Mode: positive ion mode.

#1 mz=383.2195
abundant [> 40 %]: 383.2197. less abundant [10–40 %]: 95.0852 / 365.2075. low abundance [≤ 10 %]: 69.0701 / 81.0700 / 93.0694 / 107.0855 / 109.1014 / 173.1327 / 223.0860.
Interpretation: Best ion formula, uncertain: C22H32NaO4+. Confidence 0.71. tR 348 s.

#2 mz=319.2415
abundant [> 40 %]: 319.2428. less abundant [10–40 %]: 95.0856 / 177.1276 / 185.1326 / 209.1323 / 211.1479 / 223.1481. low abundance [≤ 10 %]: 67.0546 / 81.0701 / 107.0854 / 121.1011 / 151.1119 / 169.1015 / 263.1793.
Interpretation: Losses from the precursor: C4H8 to 263.1793. Best ion formula, uncertain: C24H31+. Confidence 0.72. tR 348 s.

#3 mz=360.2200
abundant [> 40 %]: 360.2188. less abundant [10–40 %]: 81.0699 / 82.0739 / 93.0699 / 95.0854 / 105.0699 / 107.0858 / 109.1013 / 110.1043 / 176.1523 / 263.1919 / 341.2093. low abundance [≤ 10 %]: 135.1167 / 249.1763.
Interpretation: Best ion formula, uncertain: C18H34NO4S+. Confidence 0.53. tR 348 s.

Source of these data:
Source: Homo sapiens
Instrument: Q Exactive
Preparation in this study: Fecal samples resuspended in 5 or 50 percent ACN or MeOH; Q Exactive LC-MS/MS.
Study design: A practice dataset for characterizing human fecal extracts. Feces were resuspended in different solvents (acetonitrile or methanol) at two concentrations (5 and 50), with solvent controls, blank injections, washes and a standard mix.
Extract: 5% methanol
Material: feces
Dataset: Fecal characterization test dataset
Tags: feces
Repository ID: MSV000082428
